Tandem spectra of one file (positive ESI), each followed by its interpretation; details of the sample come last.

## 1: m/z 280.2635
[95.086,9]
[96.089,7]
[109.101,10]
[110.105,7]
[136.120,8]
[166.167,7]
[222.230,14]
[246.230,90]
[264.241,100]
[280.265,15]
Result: Ion formula C18H34NO+; adduct and structure open. A better scan would help confirm this. Much of the strong signal is not assigned to this ion. Retention time: 13.3 min.

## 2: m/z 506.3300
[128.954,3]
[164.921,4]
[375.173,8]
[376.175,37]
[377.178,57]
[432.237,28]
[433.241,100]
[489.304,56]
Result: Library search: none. Formula candidates: C29H48NO4S+, score 0.51; C23H49NNaO9+, score 0.12. Under C29H48NO4S+: assigned ions: 489.304 C29H45O4S+, 433.241 C25H37O4S+, 377.178 C21H29O4S+. Precursor loses NH3 to 489.304. Retention time: 13.3 min.

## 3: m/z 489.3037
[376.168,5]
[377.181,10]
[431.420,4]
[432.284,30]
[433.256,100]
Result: Tentative composition C29H44O4P+. The selected precursor is its M+2 isotope peak. Retention time: 13.4 min.

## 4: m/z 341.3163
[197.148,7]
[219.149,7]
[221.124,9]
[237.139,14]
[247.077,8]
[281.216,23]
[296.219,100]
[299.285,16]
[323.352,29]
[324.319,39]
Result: Tentative composition C20H41N2O2+. A better scan would help confirm this. Much of the strong signal is not assigned to this ion. Retention time: 13.5 min.

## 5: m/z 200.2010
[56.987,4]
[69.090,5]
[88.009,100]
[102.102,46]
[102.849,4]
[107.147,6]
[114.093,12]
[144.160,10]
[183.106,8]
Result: Tentative composition C12H26NO+. Much of the strong signal is not assigned to this ion. Retention time: 13.7 min.

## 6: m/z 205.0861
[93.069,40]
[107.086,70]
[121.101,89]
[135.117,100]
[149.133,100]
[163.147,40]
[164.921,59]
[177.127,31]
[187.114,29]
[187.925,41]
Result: Ion formula C12H13O3+; adduct and structure open. A better scan would help confirm this. Retention time: 13.7 min.

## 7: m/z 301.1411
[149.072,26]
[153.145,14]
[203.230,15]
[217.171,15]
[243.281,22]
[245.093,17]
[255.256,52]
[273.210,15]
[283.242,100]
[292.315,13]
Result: Tentative composition C16H22NaO4+. A better scan would help confirm this. Retention time: 13.7 min.

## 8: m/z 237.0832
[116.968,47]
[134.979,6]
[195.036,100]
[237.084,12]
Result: Probably not a sample metabolite as such: calcium adduct ion, CaC8H21O3S+. Retention time: 13.7 min.

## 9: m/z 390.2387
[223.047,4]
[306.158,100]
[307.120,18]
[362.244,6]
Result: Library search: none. Formula candidates: C21H32N3O4+, score 0.28. Retention time: 13.8 min.

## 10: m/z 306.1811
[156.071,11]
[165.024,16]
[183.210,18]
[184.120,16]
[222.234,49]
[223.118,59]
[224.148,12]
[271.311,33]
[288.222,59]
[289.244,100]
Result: Tentative composition C16H24N3O3+. A better scan would help confirm this. Retention time: 13.9 min.

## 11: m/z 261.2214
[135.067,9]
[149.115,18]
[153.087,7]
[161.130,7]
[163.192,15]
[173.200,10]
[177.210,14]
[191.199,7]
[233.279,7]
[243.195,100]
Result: Ion formula C18H29O+; adduct and structure open. A better scan would help confirm this. Much of the strong signal is not assigned to this ion. Retention time: 13.9 min.

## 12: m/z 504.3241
[128.953,9]
[319.109,7] C17H20O4P+
[375.172,100] C21H28O4P+
[431.235,69] C25H36O4P+ (C4H11N lost)
[487.297,18] C29H44O4P+ (NH3 lost)
Result: Tentative composition C29H47NO4P+. Retention time: 13.9 min.
Possible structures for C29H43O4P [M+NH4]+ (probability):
47% CC(C)(C)c1cc2c(c(C(C)(C)C)c1)OP(=O)(O)Oc1c(cc(C(C)(C)C)cc1C(C)(C)C)C2
53% something else

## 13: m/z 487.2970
[319.109,18] C17H20O4P+
[375.172,100] C21H28O4P+
[431.235,13] C25H36O4P+ (C4H8 lost)
Result: Tentatively CC(C)(C)c1cc2c(c(C(C)(C)C)c1)OP(=O)(O)Oc1c(cc(C(C)(C)C)cc1C(C)(C)C)C2 (C29H43O4P, [M+H]+). Class: Organic phosphoric acids and derivatives. Retention time: 13.9 min.
Possible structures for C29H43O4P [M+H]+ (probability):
52% CC(C)(C)c1cc2c(c(C(C)(C)C)c1)OP(=O)(O)Oc1c(cc(C(C)(C)C)cc1C(C)(C)C)C2
4% CC(C)(C)c1ccc2c(C(C)(C)C)c1Cc1c(C(C)(C)C)ccc(c1C(C)(C)C)OP(=O)(O)O2
4% COP1(=O)Oc2c(cc(C(C)(C)C)cc2C(C)(C)C)-c2cc(C(C)(C)C)cc(C(C)(C)C)c2O1
4% CC(C)(C)c1cc2c(c(C(C)(C)C)c1)Cc1c(cc(C(C)(C)C)cc1C(C)(C)C)OP(=O)(O)O2
36% something else

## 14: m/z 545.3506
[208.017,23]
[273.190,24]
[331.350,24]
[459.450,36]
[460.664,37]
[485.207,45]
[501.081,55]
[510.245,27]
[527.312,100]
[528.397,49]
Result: Tentative composition C31H50N2O4P+. Another ion of the same compound would help confirm this. Much of the strong signal is not assigned to this ion. Retention time: 14.0 min.

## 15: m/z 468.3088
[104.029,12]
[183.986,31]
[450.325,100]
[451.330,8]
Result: Tentative composition C22H47NO7P+. Much of the strong signal is not assigned to this ion. Retention time: 14.0 min.

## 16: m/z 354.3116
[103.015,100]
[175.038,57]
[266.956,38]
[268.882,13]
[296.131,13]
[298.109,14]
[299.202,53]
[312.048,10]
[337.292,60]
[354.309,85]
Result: Reads as siloxane background ion. A better scan would help confirm this. Retention time: 14.2 min.

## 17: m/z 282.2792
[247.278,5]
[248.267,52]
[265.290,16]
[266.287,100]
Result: Tentative composition C18H36NO+. A better scan would help confirm this. Retention time: 14.2 min.

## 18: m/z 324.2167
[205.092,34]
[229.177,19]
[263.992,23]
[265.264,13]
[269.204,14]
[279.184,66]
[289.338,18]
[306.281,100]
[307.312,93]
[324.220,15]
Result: Tentative composition C18H30NO4+. Much of the strong signal is not assigned to this ion. Retention time: 14.3 min.

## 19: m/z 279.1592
[95.085,59] C7H11+
[109.101,73] C8H13+
[123.117,50] C9H15+
[127.112,69] C8H15O+
[135.117,44] C10H15+
[137.133,27] C10H17+
[149.024,54] C8H5O3+
[233.226,29]
[261.222,100]
[262.225,47]
Result: Likely formula C16H22O4 ([M+H]+, ion C16H23O4+). Retention time: 14.4 min.
Possible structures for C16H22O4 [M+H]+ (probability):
8% Dibutyl phthalate, CCCCOC(=O)c1ccccc1C(=O)OCCCC
4% Diisobutyl phthalate, CC(C)COC(=O)c1ccccc1C(=O)OCC(C)C
88% something else

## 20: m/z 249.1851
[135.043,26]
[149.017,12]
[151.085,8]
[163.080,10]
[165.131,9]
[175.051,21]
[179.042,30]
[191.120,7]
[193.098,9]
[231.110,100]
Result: Ion formula C16H25O2+; adduct and structure open. A better scan would help confirm this. Much of the strong signal is not assigned to this ion. Retention time: 14.4 min.

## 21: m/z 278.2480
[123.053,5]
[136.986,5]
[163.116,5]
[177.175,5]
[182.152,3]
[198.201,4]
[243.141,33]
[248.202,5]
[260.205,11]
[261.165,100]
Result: Ion formula C18H32NO+; adduct and structure open. A better scan would help confirm this. Much of the strong signal is not assigned to this ion. Retention time: 14.5 min.

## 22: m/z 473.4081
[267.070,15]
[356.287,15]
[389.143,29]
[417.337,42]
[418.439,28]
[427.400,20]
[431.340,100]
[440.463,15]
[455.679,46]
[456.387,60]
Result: Tentative composition C28H54N2NaO2+. Another ion of the same compound would help confirm this. Much of the strong signal is not assigned to this ion. Retention time: 14.5 min.

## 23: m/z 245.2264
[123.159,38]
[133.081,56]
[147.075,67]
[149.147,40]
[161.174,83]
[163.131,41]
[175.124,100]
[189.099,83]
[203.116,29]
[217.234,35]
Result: Ion formula C18H29+; adduct and structure open. A better scan would help confirm this. Much of the strong signal is not assigned to this ion. Retention time: 14.6 min.

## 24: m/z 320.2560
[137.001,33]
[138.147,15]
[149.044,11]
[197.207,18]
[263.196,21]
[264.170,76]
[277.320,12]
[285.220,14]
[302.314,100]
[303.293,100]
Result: Ion formula C18H35NNaO2+; adduct and structure open. Another ion of the same compound would help confirm this. Retention time: 14.6 min.

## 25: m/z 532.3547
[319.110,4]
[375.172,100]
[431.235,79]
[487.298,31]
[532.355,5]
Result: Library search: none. Formula candidates: C31H51NO4P+, score 0.29. Precursor loses C2H7N to 487.298. Retention time: 14.6 min.

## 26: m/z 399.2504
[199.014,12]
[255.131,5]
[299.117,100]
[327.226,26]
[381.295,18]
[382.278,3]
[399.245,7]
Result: Tentative composition C18H40O7P+. A better scan would help confirm this. Much of the strong signal is not assigned to this ion. Retention time: 14.7 min.

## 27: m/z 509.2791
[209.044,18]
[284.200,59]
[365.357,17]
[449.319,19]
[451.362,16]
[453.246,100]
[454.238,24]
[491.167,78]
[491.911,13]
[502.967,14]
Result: Ion formula C29H43NaO4P+; adduct and structure open. Another ion of the same compound would help confirm this. Retention time: 14.7 min.

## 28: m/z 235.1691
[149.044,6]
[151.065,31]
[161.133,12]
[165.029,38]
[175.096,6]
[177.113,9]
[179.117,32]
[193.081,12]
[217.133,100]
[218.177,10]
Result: Ion formula C15H23O2+; adduct and structure open. A better scan would help confirm this. Much of the strong signal is not assigned to this ion. Retention time: 14.7 min.

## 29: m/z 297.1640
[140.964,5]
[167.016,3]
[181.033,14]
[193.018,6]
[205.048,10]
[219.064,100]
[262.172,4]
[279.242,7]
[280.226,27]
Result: Ion formula C23H21+; adduct and structure open. A better scan would help confirm this. Much of the strong signal is not assigned to this ion. Retention time: 14.9 min.

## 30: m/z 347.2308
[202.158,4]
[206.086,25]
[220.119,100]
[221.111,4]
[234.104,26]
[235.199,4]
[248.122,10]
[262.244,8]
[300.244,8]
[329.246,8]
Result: Tentative composition C18H32N2NaO3+. Another ion of the same compound would help confirm this. Retention time: 15.0 min.

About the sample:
Source: Homo sapiens
Instrument: LTQ Orbitrap Velos
Study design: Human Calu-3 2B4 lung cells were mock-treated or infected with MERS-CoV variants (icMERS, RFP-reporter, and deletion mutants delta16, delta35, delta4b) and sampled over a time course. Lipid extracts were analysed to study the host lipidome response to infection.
Treatment: mock infection
Material: Calu-3 2B4 cells
Method: lipidomics, positive mode
Time: 7 hours
Study: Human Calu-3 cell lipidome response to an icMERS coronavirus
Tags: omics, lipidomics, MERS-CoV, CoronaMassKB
